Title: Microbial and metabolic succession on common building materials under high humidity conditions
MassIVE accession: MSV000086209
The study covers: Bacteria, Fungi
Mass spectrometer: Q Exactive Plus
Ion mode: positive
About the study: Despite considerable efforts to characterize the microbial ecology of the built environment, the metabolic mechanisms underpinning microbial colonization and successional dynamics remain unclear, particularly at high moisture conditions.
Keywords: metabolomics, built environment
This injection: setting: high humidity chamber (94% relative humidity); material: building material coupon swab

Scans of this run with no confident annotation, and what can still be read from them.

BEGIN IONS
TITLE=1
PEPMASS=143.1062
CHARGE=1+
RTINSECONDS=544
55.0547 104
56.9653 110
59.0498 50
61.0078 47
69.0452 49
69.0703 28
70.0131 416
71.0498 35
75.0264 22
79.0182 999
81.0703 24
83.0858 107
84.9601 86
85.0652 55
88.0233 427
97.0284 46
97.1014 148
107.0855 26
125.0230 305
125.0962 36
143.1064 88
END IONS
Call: Ion C8H15O2+, likely [M+H]+ of C8H14O2; structure open. Some main peaks are unassigned, so the spectrum may be mixed.

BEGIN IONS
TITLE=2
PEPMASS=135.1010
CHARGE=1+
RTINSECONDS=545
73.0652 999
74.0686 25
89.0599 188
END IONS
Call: Likely 2-(2-Ethoxyethoxy)ethanol, CCOCCOCCO (C6H14O3, [M+H]+). Class: Organooxygen compounds. (p = 0.80).
Peaks: 73.0652 = C4H9O+ (piece *CCOCC); 89.0599 = C4H9O2+ (loss of C2H6O)
Ranked candidates for C6H14O3 [M+H]+: 2-(2-Ethoxyethoxy)ethanol, CCOCCOCCO 80%; other 20%

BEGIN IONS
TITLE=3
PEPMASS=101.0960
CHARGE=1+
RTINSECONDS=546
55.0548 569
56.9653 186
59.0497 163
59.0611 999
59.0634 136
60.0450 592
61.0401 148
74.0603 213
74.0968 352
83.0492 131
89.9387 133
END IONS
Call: Ion C6H13O+, likely [M+H]+ of C6H12O; structure open. Some main peaks are unassigned, so the spectrum may be mixed.

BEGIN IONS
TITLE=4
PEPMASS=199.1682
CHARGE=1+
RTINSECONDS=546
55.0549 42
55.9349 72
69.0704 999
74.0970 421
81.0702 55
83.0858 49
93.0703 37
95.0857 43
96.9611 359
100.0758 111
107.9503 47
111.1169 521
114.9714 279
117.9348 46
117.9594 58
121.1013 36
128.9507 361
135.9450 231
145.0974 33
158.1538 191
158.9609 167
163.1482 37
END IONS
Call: Ion C12H23O2+, likely [M+H]+ of C12H22O2; structure open. Some main peaks are unassigned, so the spectrum may be mixed.

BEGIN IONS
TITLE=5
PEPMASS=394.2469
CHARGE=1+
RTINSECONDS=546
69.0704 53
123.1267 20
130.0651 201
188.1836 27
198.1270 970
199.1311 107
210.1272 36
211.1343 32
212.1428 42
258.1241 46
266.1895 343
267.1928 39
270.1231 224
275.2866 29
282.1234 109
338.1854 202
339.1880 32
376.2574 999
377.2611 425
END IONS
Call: Ion C24H32N3O2+, likely [M+H]+ of C24H31N3O2; structure open. Class: Carboxylic acids and derivatives. (p = 0.95).
Peaks: 69.0704 = C5H9+; 130.0651 = C9H8N+; 198.1270 = C14H16N+; 212.1428 = C15H18N+; 258.1241 = C14H16N3O2+; 266.1895 = C19H24N+; 270.1231 = C15H16N3O2+; 282.1234 = C16H16N3O2+; 338.1854 = C20H24N3O2+ (loss of C4H8)
Ranked candidates for C24H31N3O2 [M+H]+: tardioxopiperazine A, C=CC(C)(C)c1[nH]c2ccc(CC=C(C)C)cc2c1CC1N=C(O)C(C)N=C1O 24%; C=CC(C)(C)c1[nH]c2c(CC=C(C)C)cccc2c1CC1NC(=O)C(C)NC1=O 20%; CC(C)=CCC12CC3C(=O)NC(C)C(=O)N3C1(CC=C(C)C)Nc1ccccc12 5%; CC(C)=CCN1c2ccccc2C2(CC=C(C)C)CC3C(=O)NC(C)C(=O)N3C12 4%; other 47%

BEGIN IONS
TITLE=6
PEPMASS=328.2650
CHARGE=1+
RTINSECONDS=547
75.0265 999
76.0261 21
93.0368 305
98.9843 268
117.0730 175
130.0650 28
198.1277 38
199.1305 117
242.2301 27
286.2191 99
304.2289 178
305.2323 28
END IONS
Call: Ranked ion formulas (unconfirmed): C19H38NOS+ 0.10.

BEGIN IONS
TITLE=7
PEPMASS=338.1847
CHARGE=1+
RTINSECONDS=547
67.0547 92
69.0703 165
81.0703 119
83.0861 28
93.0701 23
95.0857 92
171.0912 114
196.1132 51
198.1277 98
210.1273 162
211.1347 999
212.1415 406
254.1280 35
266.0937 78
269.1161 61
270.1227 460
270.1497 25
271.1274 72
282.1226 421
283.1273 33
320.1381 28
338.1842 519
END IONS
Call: Ion C20H24N3O2+, likely [M+H]+ of C20H23N3O2; structure open. (p = 0.79).
Peaks: 67.0547 = C5H7+; 69.0703 = C5H9+; 81.0703 = C6H9+; 95.0857 = C7H11+; 171.0912 = C11H11N2+; 198.1277 = C14H16N+; 210.1273 = C15H16N+; 211.1347 = C15H17N+•; 270.1227 = C15H16N3O2+ (loss of C5H8); 282.1226 = C16H16N3O2+ (loss of C4H8); 338.1842 = precursor

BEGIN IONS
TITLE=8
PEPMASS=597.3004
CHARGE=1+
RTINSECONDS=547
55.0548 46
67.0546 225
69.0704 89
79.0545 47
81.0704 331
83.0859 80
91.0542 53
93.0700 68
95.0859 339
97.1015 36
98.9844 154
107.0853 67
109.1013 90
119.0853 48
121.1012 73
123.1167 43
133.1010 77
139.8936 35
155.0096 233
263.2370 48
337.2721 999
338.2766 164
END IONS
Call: Composition C27H50O12P+; not identified further. Class: Glycerophospholipids. (p = 1.00).
Peaks: 55.0548 = C4H7+; 67.0546 = C5H7+; 69.0704 = C5H9+; 79.0545 = C6H7+; 81.0704 = C6H9+; 83.0859 = C6H11+; 91.0542 = C7H7+; 93.0700 = C7H9+; 95.0859 = C7H11+; 98.9844 = H4O4P+; 107.0853 = C8H11+; 109.1013 = C8H13+; 119.0853 = C9H11+; 121.1012 = C9H13+; 123.1167 = C9H15+; 133.1010 = C10H13+; 155.0096 = C3H8O5P+; 263.2370 = C18H31O+

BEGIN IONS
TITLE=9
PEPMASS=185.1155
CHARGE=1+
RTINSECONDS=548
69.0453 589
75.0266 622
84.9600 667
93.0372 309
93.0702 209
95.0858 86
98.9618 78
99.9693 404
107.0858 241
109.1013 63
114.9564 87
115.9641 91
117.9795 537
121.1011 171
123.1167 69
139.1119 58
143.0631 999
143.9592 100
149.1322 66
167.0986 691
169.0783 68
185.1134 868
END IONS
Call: Precursor loses CH2O2 + H2O to 121.1011. By mass alone: 139.1119 C9H15O+, 123.1167 C9H15+, 121.1011 C9H13+, 109.1013 C8H13+, 95.0858 C7H11+, 93.0702 C7H9+.

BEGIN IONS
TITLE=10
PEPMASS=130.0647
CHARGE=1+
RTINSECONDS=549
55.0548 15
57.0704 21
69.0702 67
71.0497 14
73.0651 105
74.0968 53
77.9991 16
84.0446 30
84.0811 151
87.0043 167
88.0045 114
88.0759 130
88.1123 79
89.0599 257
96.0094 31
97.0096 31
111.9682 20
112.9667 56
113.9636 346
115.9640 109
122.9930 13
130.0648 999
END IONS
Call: Ion formula probably C9H8N+. This spectrum alone may not be enough to confirm it.

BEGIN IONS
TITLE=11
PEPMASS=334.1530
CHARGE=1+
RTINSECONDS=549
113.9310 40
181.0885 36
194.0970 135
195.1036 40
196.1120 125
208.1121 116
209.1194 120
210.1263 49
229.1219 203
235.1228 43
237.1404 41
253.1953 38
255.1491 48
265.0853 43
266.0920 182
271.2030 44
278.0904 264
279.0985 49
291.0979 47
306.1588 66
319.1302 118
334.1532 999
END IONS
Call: Probably not a sample metabolite as such: calcium adduct ion, CaC14H27N2O3Na+. (p = 0.56)

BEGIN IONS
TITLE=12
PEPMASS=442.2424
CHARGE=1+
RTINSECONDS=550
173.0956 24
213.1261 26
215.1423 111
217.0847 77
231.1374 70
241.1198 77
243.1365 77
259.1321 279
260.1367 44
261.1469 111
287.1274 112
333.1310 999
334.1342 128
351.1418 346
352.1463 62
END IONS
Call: Ion C22H36NO8+, likely [M+NH4]+ of C22H32O8; structure open. Some main peaks are unassigned, so the spectrum may be mixed.

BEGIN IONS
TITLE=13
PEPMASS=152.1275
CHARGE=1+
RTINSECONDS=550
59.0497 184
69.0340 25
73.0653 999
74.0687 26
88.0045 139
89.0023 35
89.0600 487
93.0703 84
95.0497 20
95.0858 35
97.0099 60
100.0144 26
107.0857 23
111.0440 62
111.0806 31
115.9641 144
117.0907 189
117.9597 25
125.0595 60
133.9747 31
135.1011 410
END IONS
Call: [M+NH4]+ of C6H14O3; best candidate, uncertain: 2-(2-Ethoxyethoxy)ethanol, CCOCCOCCO. Class: Organooxygen compounds. (p = 0.64).
Peaks: 59.0497 = C3H7O+ (loss of C3H11NO2); 73.0653 = C4H9O+ (loss of C2H9NO2); 89.0600 = C4H9O2+ (loss of C2H9NO); 117.0907 = C6H13O2+ (loss of H2O + NH3); 135.1011 = C6H15O3+ (loss of NH3)
Ranked candidates for C6H14O3 [M+NH4]+: 2-(2-Ethoxyethoxy)ethanol, CCOCCOCCO 64%; other 36%

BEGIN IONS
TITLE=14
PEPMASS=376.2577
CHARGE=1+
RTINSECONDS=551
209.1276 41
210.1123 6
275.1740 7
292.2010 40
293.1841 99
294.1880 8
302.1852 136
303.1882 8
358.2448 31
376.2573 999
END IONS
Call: Likely CC(C)(C)C(=O)Nc1cc(NC(=O)C(C)(C)C)cc(NC(=O)C(C)(C)C)c1 (C21H33N3O3, [M+H]+). Class: Benzene and substituted derivatives. (p = 0.76).
Peaks: 209.1276 = C11H17N2O2+; 210.1123 = C11H16NO3+; 292.2010 = C16H26N3O2+ (piece *Nc1cc(NC(=O)C(C)(C)C)cc(NC(=O)C(C)(C)C)c1); 302.1852 = C17H24N3O2+ (loss of C4H10O); 376.2573 = precursor
Ranked candidates for C21H33N3O3 [M+H]+: CC(C)(C)C(=O)Nc1cc(NC(=O)C(C)(C)C)cc(NC(=O)C(C)(C)C)c1 76%; other 24%

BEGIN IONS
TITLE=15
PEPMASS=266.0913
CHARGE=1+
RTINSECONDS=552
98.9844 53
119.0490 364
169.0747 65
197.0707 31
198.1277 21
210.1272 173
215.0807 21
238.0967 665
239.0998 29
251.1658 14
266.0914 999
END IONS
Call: Ion C15H12N3O2+, likely [M+H]+ of C15H11N3O2; structure open. (p = 0.80).
Peaks: 119.0490 = C8H7O+; 197.0707 = C12H9N2O+ (loss of C3H3NO); 238.0967 = C14H12N3O+ (loss of CO); 266.0914 = precursor
Ranked candidates for C15H11N3O2 [M+H]+: Cc1cc(=O)c2c(ccc3[nH]c(-c4ccco4)nc32)[nH]1 41%; C=c1[nH]c(=O)c2cc3c4c([nH]c3cn2c1=O)=CC=CC4 (in silico) 4%; other 55%

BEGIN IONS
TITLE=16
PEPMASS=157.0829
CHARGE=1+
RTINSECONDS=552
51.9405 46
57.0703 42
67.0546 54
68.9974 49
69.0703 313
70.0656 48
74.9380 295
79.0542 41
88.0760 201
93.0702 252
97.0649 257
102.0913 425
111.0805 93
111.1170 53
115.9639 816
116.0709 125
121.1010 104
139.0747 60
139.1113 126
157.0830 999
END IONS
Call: Composition C6H14NaO3+; not identified further. Another ion of the same compound would help confirm this. Some main peaks are unassigned, so the spectrum may be mixed.

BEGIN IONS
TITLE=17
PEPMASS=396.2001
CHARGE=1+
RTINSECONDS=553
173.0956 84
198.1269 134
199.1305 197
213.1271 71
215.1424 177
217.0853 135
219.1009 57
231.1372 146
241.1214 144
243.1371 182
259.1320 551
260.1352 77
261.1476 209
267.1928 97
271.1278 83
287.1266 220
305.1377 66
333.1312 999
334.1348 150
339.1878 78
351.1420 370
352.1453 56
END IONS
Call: Ion C20H30NO7+, likely [M+NH4]+ of C20H26O7; structure open.

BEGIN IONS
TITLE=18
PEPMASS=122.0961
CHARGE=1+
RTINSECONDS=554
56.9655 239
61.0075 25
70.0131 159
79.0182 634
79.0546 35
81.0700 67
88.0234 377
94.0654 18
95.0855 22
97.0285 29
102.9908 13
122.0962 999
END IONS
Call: Composition C8H12N+; not identified further. This scan alone may not settle the call. Some main peaks are unassigned, so the spectrum may be mixed.

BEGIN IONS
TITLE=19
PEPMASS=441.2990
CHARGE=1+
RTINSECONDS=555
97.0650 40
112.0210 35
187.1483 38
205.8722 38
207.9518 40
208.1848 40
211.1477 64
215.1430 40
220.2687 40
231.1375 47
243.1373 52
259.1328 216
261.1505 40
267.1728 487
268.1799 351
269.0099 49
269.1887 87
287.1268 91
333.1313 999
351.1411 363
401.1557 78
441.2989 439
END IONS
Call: Ion formula probably C28H41O4+. This scan alone may not settle the call.

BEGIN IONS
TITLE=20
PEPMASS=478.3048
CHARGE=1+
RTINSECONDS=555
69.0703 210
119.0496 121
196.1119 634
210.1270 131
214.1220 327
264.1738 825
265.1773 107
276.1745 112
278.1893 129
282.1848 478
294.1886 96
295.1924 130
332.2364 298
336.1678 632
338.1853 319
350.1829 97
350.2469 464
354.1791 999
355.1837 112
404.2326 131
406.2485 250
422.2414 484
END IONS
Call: Ion C29H40N3O3+, likely [M+H]+ of C29H39N3O3; structure open. (p = 0.96).
Peaks: 69.0703 = C5H9+; 119.0496 = C8H7O+; 196.1119 = C14H14N+; 210.1270 = C15H16N+; 214.1220 = C14H16NO+; 264.1738 = C19H22N+; 276.1745 = C20H22N+; 278.1893 = C20H24N+; 282.1848 = C19H24NO+; 295.1924 = C20H25NO+•; 332.2364 = C24H30N+; 338.1853 = C20H24N3O2+; 350.2469 = C24H32NO+; 404.2326 = C25H30N3O2+ (loss of C4H10O); 406.2485 = C25H32N3O2+ (loss of C4H8O)

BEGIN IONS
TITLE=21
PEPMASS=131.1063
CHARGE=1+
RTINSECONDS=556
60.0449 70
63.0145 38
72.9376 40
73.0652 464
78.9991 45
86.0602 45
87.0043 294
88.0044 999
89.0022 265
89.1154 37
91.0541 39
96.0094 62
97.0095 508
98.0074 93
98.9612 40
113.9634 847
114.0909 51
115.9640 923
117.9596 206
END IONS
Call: Ion C7H15O2+, likely [M+H]+ of C7H14O2; structure open. Some main peaks are unassigned, so the spectrum may be mixed.

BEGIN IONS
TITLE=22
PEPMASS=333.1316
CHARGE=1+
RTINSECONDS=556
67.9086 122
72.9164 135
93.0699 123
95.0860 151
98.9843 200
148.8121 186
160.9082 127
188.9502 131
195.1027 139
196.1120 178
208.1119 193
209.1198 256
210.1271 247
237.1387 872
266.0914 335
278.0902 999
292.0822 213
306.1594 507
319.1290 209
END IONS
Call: By mass alone: 95.0860 C7H11+, 93.0699 C7H9+.
